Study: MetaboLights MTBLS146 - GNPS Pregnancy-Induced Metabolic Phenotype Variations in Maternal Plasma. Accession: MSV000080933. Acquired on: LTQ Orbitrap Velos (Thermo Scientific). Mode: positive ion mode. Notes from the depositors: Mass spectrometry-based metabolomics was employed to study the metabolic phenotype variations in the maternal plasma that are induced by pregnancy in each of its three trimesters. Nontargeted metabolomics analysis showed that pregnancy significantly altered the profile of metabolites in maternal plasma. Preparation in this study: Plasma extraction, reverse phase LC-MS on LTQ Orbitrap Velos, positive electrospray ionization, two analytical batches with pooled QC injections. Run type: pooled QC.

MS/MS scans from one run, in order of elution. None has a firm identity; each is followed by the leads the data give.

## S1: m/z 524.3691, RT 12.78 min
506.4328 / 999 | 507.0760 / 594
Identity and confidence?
Tentative composition C26H55NO7P+. A better scan would help confirm this. Much of the strong signal is not assigned to this ion.

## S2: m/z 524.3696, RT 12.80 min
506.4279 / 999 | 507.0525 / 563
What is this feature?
Tentative composition C26H55NO7P+. A better scan would help confirm this. Much of the strong signal is not assigned to this ion.

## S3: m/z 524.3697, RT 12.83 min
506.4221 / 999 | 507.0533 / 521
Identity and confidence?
Tentative composition C26H55NO7P+. A better scan would help confirm this. Much of the strong signal is not assigned to this ion.

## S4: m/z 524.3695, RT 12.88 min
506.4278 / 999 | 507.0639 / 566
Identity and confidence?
Tentative composition C26H55NO7P+. A better scan would help confirm this. Much of the strong signal is not assigned to this ion.

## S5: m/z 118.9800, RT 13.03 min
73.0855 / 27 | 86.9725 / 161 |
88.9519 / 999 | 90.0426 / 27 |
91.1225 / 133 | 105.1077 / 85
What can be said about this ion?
Likely inorganic or metal-containing ion. Estimated probability 0.80.

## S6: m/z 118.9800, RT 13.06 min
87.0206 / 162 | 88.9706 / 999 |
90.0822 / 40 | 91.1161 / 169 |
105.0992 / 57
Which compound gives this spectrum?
Likely inorganic or metal-containing ion. A better scan would help confirm this. Estimated probability 0.78.

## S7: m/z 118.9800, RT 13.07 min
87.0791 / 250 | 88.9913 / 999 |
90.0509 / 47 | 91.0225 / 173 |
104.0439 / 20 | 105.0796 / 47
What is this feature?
Likely inorganic or metal-containing ion. A better scan would help confirm this. Estimated probability 0.78.

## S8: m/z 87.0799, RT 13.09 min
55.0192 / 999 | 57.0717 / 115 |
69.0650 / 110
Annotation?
The ion is C5H11O+. A better scan would help confirm this. Much of the strong signal is not assigned to this ion.

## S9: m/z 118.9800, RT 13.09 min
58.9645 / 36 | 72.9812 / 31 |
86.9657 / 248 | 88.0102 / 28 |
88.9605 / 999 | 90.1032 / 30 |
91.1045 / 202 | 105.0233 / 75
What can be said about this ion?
Likely inorganic or metal-containing ion. A better scan would help confirm this. Estimated probability 0.78.

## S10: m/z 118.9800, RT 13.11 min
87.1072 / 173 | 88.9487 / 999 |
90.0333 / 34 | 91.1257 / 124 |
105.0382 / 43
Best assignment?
Likely inorganic or metal-containing ion. A better scan would help confirm this. Estimated probability 0.78.

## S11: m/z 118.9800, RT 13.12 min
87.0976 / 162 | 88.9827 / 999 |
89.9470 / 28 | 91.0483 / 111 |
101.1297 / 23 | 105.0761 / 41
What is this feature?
Likely inorganic or metal-containing ion. A better scan would help confirm this. Estimated probability 0.78.

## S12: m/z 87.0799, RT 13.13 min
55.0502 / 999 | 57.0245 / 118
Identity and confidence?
The ion is C5H11O+. A better scan would help confirm this. Much of the strong signal is not assigned to this ion.

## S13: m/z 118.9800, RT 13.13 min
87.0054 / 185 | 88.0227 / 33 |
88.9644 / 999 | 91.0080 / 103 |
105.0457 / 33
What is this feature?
Likely inorganic or metal-containing ion. A better scan would help confirm this. Estimated probability 0.78.

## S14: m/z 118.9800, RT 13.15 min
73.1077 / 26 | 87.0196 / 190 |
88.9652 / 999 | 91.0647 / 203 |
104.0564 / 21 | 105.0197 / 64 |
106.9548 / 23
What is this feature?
Likely inorganic or metal-containing ion. A better scan would help confirm this. Estimated probability 0.78.

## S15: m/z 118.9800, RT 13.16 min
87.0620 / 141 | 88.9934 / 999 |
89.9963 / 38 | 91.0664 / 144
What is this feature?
Likely inorganic or metal-containing ion. A better scan would help confirm this. Estimated probability 0.78.

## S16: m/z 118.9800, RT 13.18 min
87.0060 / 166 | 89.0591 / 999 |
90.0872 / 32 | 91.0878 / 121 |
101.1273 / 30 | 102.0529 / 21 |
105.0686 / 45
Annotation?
Likely inorganic or metal-containing ion. A better scan would help confirm this. Estimated probability 0.78.
